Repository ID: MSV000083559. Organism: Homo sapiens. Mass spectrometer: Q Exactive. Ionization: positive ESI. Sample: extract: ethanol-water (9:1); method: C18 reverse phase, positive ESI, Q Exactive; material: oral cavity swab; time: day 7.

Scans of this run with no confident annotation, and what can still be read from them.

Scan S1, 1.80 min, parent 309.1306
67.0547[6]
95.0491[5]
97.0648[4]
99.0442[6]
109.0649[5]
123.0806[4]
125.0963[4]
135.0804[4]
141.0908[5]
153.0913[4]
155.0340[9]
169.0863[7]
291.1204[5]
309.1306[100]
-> Likely formula C14H22O6 ([M+Na]+, ion C14H22NaO6+). This scan alone may not settle the call. (p = 0.91).
Peaks:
  309.1306 precursor
  291.1204 C14H20NaO5+ (loss of H2O)
  169.0863 C9H13O3+
  155.0340 C7H7O4+
  153.0913 C9H13O2+
  141.0908 C8H13O2+
  135.0804 C9H11O+
  109.0649 C7H9O+
  99.0442 C5H7O2+
  97.0648 C6H9O+
  95.0491 C6H7O+
  67.0547 C5H7+

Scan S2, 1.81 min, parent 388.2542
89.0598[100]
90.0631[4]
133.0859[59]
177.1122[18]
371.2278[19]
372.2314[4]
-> [M+NH4]+ of C16H34O9, probably Octaethylene glycol, OCCOCCOCCOCCOCCOCCOCCOCCO. Likely class: Organooxygen compounds. (p = 0.90).
Ranked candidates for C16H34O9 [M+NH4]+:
  Octaethylene glycol, OCCOCCOCCOCCOCCOCCOCCOCCO, p=0.90
  none of these, p=0.10
Peaks:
  371.2278 C16H35O9+ (loss of NH3)
  177.1122 C8H17O4+ (piece *CCOCCOCCOCCO)
  133.0859 C6H13O3+ (piece *CCOCCOCCO)
  89.0598 C4H9O2+ (piece *CCOCCO)

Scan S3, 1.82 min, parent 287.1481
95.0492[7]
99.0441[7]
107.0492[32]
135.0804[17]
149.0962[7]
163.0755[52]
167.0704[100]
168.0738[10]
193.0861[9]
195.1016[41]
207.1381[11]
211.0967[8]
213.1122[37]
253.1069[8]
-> Likely formula C14H22O6 ([M+H]+, ion C14H23O6+). (p = 0.86).
Ranked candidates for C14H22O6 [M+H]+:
  COc1cc(CCCO)cc(OC)c1OC(CO)CO, p=0.14
  none of these, p=0.86
Peaks:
  253.1069 C13H17O5+ (loss of CH6O)
  213.1122 C11H17O4+ (loss of C3H6O2)
  211.0967 C11H15O4+ (loss of C3H8O2)
  207.1381 C13H19O2+ (loss of CH4O4)
  195.1016 C11H15O3+ (loss of C3H8O3)
  193.0861 C11H13O3+ (loss of C3H10O3)
  167.0704 C9H11O3+
  149.0962 C10H13O+
  135.0804 C9H11O+
  107.0492 C7H7O+
  99.0441 C5H7O2+
  95.0492 C6H7O+

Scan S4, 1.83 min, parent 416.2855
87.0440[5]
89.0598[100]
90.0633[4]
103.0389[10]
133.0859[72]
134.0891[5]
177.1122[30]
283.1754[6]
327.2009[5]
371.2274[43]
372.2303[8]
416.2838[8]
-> Likely formula C18H38O9 ([M+NH4]+, ion C18H42NO9+). Likely class: Organooxygen compounds. (p = 0.84).
Ranked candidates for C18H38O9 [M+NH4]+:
  3,6,9,12,15,18,21,24-octaoxahexacosan-1-ol, CCOCCOCCOCCOCCOCCOCCOCCOCCO, p=0.41
  none of these, p=0.59
Peaks:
  416.2838 precursor
  371.2274 C16H35O9+ (loss of C2H7N)
  327.2009 C14H31O8+ (loss of C4H11NO)
  283.1754 C12H27O7+
  177.1122 C8H17O4+
  133.0859 C6H13O3+
  103.0389 C4H7O3+
  89.0598 C4H9O2+
  87.0440 C4H7O2+

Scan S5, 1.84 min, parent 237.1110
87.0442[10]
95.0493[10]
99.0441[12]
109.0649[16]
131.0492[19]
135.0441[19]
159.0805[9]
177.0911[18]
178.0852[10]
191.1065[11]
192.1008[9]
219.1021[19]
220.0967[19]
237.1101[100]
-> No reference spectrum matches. No formula scored well. Precursor loses CH2O2 to 191.1065, C2H4O2 to 177.0911. By mass alone: 87.0442 C4H7O2+.

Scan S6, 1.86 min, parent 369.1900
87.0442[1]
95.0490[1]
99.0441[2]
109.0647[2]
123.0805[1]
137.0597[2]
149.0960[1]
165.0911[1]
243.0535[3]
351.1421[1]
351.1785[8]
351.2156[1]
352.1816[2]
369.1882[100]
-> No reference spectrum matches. No formula scored well. Precursor loses H2O to 351.1785. By mass alone: 87.0442 C4H7O2+.

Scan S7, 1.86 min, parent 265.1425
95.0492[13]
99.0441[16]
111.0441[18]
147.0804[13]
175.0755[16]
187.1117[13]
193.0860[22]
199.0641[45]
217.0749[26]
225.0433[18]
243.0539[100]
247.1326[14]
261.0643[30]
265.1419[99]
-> The ion is C15H21O4+. This scan alone may not settle the call.

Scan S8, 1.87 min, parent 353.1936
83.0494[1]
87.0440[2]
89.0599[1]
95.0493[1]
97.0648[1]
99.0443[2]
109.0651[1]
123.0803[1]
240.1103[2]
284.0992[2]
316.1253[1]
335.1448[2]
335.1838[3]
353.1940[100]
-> Ion formula probably C17H30NaO6+. (p = 0.58).
Peaks:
  353.1940 precursor
  335.1838 C17H28NaO5+ (loss of H2O)
  109.0651 C7H9O+
  99.0443 C5H7O2+
  97.0648 C6H9O+
  95.0493 C6H7O+
  89.0599 C4H9O2+
  87.0440 C4H7O2+
  83.0494 C5H7O+

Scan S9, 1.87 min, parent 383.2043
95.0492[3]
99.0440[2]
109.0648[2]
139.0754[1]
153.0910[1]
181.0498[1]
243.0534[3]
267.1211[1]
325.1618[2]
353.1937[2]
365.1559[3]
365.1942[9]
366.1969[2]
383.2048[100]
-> Ion formula probably C18H32NaO7+. This scan alone may not settle the call. (p = 0.59).
Peaks:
  383.2048 precursor
  365.1942 C18H30NaO6+ (loss of H2O)
  353.1937 C17H30NaO6+ (loss of CH2O)
  325.1618 C15H26NaO6+ (loss of C3H6O)
  267.1211 C12H20NaO5+
  181.0498 C9H9O4+
  153.0910 C9H13O2+
  139.0754 C8H11O2+
  109.0648 C7H9O+
  99.0440 C5H7O2+
  95.0492 C6H7O+

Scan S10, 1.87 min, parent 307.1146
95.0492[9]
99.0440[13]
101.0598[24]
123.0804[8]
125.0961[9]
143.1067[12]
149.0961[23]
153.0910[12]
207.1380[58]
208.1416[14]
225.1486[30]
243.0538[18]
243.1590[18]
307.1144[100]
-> Ion formula probably C14H20NaO6+. This ion alone may not settle the call. (p = 0.68).
Peaks:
  307.1144 precursor
  153.0910 C9H13O2+
  149.0961 C10H13O+
  143.1067 C8H15O2+
  101.0598 C5H9O2+
  99.0440 C5H7O2+
  95.0492 C6H7O+

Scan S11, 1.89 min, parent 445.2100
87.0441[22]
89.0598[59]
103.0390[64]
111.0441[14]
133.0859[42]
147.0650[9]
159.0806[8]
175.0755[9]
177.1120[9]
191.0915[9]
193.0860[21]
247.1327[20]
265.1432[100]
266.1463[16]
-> Tentatively dihydrophaseic acid 4-O-glucoside, CC(C=CC1(O)C2(C)COC1(C)CC(OC1OC(CO)C(O)C(O)C1O)C2)=CC(=O)O or a related isomer (C21H32O10, [M+H]+). (p = 0.57).
Ranked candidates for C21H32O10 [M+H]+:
  dihydrophaseic acid 4-O-glucoside, CC(C=CC1(O)C2(C)COC1(C)CC(OC1OC(CO)C(O)C(O)C1O)C2)=CC(=O)O, p=0.27
  none of these, p=0.73
Peaks:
  265.1432 C15H21O4+
  247.1327 C15H19O3+
  193.0860 C11H13O3+
  191.0915 C8H15O5+
  177.1120 C8H17O4+
  175.0755 C11H11O2+
  159.0806 C11H11O+
  147.0650 C6H11O4+
  133.0859 C6H13O3+
  111.0441 C6H7O2+
  103.0390 C4H7O3+
  89.0598 C4H9O2+
  87.0441 C4H7O2+

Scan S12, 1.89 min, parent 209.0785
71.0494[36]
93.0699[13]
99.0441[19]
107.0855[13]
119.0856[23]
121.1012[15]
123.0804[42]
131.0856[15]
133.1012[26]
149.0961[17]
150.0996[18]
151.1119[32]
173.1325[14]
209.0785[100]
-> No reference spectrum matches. No formula scored well. By mass alone: 107.0855 C8H11+, 93.0699 C7H9+, 71.0494 C4H7O+.

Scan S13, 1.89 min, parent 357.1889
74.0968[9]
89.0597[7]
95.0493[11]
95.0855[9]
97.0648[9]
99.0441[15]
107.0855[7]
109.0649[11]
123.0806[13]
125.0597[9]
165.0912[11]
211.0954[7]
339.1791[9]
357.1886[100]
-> Ion formula probably C18H29O7+. (p = 0.65).
Peaks:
  357.1886 precursor
  339.1791 C18H27O6+ (loss of H2O)
  211.0954 C11H15O4+
  165.0912 C10H13O2+
  125.0597 C7H9O2+
  109.0649 C7H9O+
  107.0855 C8H11+
  99.0441 C5H7O2+
  97.0648 C6H9O+
  95.0855 C7H11+
  95.0493 C6H7O+
  89.0597 C4H9O2+

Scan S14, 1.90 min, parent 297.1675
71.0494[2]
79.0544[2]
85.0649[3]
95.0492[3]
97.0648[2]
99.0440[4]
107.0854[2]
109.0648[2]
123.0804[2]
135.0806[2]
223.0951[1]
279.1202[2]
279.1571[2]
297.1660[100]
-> Likely formula C14H26O5 ([M+Na]+, ion C14H26NaO5+). This scan alone may not settle the call. (p = 0.73).
Peaks:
  297.1660 precursor
  279.1571 C14H24NaO4+ (loss of H2O)
  223.0951 C10H16NaO4+ (loss of C4H10O)
  135.0806 C9H11O+
  109.0648 C7H9O+
  107.0854 C8H11+
  99.0440 C5H7O2+
  97.0648 C6H9O+
  95.0492 C6H7O+
  85.0649 C5H9O+
  79.0544 C6H7+
  71.0494 C4H7O+

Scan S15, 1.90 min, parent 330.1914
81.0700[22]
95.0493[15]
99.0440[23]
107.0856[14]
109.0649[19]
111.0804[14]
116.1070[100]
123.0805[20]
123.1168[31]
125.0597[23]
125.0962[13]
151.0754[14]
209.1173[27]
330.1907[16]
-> Ion formula probably C16H28NO6+. (p = 0.89).
Peaks:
  330.1907 precursor
  209.1173 C12H17O3+
  151.0754 C9H11O2+
  125.0597 C7H9O2+
  123.1168 C9H15+
  111.0804 C7H11O+
  109.0649 C7H9O+
  107.0856 C8H11+
  99.0440 C5H7O2+
  95.0493 C6H7O+
  81.0700 C6H9+

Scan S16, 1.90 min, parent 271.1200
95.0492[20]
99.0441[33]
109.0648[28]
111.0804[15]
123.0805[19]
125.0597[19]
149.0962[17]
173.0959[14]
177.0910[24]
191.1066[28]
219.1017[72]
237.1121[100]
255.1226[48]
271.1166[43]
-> Ion formula probably C13H19O6+. (p = 0.72).
Peaks:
  271.1166 precursor
  191.1066 C12H15O2+ (loss of CH4O4)
  177.0910 C11H13O2+ (loss of C2H6O4)
  173.0959 C12H13O+ (loss of CH6O5)
  149.0962 C10H13O+
  125.0597 C7H9O2+
  111.0804 C7H11O+
  109.0648 C7H9O+
  99.0441 C5H7O2+
  95.0492 C6H7O+

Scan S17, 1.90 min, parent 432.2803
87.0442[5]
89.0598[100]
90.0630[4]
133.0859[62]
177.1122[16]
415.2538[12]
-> [M+NH4]+ of C18H38O10, probably Nonaethylene glycol, OCCOCCOCCOCCOCCOCCOCCOCCOCCO. Likely class: Organooxygen compounds. (p = 0.88).
Ranked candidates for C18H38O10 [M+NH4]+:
  Nonaethylene glycol, OCCOCCOCCOCCOCCOCCOCCOCCOCCO, p=0.88
  none of these, p=0.12
Peaks:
  415.2538 C18H39O10+ (loss of NH3)
  177.1122 C8H17O4+ (piece *CCOCCOCCOCCO)
  133.0859 C6H13O3+ (piece *CCOCCOCCO)
  89.0598 C4H9O2+ (piece *CCOCCO)
  87.0442 C4H7O2+

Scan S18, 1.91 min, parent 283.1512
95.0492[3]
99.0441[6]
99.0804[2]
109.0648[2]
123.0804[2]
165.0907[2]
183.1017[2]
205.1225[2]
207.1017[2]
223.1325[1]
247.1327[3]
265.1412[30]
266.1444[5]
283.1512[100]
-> Likely formula C13H24O5 ([M+Na]+, ion C13H24NaO5+). (p = 0.76).
Peaks:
  283.1512 precursor
  265.1412 C13H22NaO4+ (loss of H2O)
  223.1325 C13H19O3+ (loss of H5NaO2)
  205.1225 C13H17O2+ (loss of H7NaO3)
  183.1017 C10H15O3+
  165.0907 C10H13O2+
  109.0648 C7H9O+
  99.0804 C6H11O+
  99.0441 C5H7O2+
  95.0492 C6H7O+

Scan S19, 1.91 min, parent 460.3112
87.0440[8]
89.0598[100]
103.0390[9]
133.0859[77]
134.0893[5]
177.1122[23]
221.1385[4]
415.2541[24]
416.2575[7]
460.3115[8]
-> [M+NH4]+ of C20H42O10; best candidate, uncertain: PEG-10EO, CCOCCOCCOCCOCCOCCOCCOCCOCCOCCO. Likely class: Organooxygen compounds. (p = 0.55).
Ranked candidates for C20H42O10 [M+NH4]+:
  PEG-10EO, CCOCCOCCOCCOCCOCCOCCOCCOCCOCCO, p=0.55
  none of these, p=0.45
Peaks:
  460.3115 precursor
  415.2541 C18H39O10+ (loss of C2H7N)
  221.1385 C10H21O5+
  177.1122 C8H17O4+
  133.0859 C6H13O3+
  103.0390 C4H7O3+
  89.0598 C4H9O2+
  87.0440 C4H7O2+

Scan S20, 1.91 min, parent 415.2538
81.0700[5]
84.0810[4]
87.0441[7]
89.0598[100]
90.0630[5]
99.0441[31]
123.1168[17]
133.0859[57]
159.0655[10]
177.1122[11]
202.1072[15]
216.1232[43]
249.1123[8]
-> [M+H]+ of C18H38O10, probably Nonaethylene glycol, OCCOCCOCCOCCOCCOCCOCCOCCOCCO. Likely class: Organooxygen compounds. (p = 0.86).
Ranked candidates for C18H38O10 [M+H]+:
  Nonaethylene glycol, OCCOCCOCCOCCOCCOCCOCCOCCOCCO, p=0.86
  none of these, p=0.14
Peaks:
  177.1122 C8H17O4+ (piece *CCOCCOCCOCCO)
  159.0655 C7H11O4+
  133.0859 C6H13O3+ (piece *CCOCCOCCO)
  123.1168 C9H15+
  99.0441 C5H7O2+
  89.0598 C4H9O2+ (piece *CCOCCO)
  87.0441 C4H7O2+
  81.0700 C6H9+

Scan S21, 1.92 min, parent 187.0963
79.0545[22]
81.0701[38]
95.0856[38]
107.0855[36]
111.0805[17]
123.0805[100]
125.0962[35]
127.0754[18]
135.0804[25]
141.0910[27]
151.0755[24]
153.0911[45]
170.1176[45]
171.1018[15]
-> Likely formula C9H14O4 ([M+H]+, ion C9H15O4+). (p = 0.80).
Peaks:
  151.0755 C9H11O2+ (loss of 2 H2O)
  141.0910 C8H13O2+ (loss of CH2O2)
  127.0754 C7H11O2+ (loss of C2H4O2)
  111.0805 C7H11O+ (loss of C2H4O3)
  107.0855 C8H11+ (loss of CH4O4)
  95.0856 C7H11+ (loss of C2H4O4)
  81.0701 C6H9+
  79.0545 C6H7+

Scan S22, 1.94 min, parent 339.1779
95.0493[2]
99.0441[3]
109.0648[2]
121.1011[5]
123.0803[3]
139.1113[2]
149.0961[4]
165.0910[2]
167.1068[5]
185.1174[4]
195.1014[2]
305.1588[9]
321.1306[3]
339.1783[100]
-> Ion formula probably C18H27O6+. This scan alone may not settle the call. (p = 0.73).
Peaks:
  339.1783 precursor
  195.1014 C11H15O3+
  185.1174 C10H17O3+
  167.1068 C10H15O2+
  165.0910 C10H13O2+
  149.0961 C10H13O+
  139.1113 C9H15O+
  109.0648 C7H9O+
  99.0441 C5H7O2+
  95.0493 C6H7O+

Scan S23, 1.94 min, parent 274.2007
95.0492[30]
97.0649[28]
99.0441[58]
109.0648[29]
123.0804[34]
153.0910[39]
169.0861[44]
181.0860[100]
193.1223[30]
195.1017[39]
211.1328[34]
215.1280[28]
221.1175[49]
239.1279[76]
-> Ion formula probably C14H28NO4+. (p = 0.81).
Peaks:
  215.1280 C11H19O4+ (loss of C3H9N)
  211.1328 C12H19O3+ (loss of C2H9NO)
  193.1223 C12H17O2+ (loss of C2H11NO2)
  109.0648 C7H9O+
  99.0441 C5H7O2+
  97.0649 C6H9O+
  95.0492 C6H7O+

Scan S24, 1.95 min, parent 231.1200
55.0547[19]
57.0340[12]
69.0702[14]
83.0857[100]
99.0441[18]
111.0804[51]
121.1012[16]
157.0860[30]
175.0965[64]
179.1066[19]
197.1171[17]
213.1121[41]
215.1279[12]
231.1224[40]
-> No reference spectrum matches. Ranked ion formulas (unconfirmed): C9H20NaO5+ 0.42. By mass alone: 69.0702 C5H9+, 55.0547 C4H7+.

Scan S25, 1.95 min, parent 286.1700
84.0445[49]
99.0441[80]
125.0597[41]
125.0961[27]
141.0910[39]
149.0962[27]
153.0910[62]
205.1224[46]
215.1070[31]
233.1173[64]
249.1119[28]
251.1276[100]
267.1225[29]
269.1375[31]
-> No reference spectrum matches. No formula scored well. By mass alone: 84.0445 C4H6NO+. Possible markers: 84.0445 (glutamate or glutamine fragment).

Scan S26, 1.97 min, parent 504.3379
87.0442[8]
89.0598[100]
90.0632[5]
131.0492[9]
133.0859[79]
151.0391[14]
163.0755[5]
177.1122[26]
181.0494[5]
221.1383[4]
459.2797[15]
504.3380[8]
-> [M+NH4]+ of C22H46O11; best candidate, uncertain: CCOCCOCCOCCOCCOCCOCCOCCOCCOCCOCCO. Likely class: Organooxygen compounds. (p = 0.62).
Ranked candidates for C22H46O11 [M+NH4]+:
  CCOCCOCCOCCOCCOCCOCCOCCOCCOCCOCCO, p=0.62
  OCCOCCOCCOCCOCCCCOCCOCCOCCOCCOCCO, p=0.03
  none of these, p=0.35
Peaks:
  504.3380 precursor
  459.2797 C20H43O11+ (loss of C2H7N)
  221.1383 C10H21O5+
  181.0494 C9H9O4+
  177.1122 C8H17O4+
  163.0755 C10H11O2+
  151.0391 C8H7O3+
  133.0859 C6H13O3+
  131.0492 C9H7O+
  89.0598 C4H9O2+
  87.0442 C4H7O2+

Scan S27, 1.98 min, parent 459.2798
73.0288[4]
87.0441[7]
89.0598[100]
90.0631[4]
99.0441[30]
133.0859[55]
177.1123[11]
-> [M+H]+ of C20H42O11, probably decaethylene glycol, OCCOCCOCCOCCOCCOCCOCCOCCOCCOCCO. Likely class: Organooxygen compounds. (p = 0.76).
Ranked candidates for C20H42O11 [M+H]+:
  decaethylene glycol, OCCOCCOCCOCCOCCOCCOCCOCCOCCOCCO, p=0.76
  none of these, p=0.24
Peaks:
  177.1123 C8H17O4+ (piece *CCOCCOCCOCCO)
  133.0859 C6H13O3+ (piece *CCOCCOCCO)
  99.0441 C5H7O2+
  89.0598 C4H9O2+ (piece *CCOCCO)
  87.0441 C4H7O2+
  73.0288 C3H5O2+

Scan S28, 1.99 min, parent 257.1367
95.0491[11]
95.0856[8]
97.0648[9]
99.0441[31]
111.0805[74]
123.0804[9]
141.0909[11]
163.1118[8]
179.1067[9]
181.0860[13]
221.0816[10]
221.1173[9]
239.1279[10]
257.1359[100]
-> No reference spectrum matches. No formula scored well. By mass alone: 95.0856 C7H11+.

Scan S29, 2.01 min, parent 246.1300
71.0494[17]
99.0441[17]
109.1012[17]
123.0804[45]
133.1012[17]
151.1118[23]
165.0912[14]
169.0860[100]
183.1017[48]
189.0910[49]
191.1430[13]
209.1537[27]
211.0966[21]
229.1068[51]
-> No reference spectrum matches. No formula scored well. By mass alone: 133.1012 C10H13+, 109.1012 C8H13+.
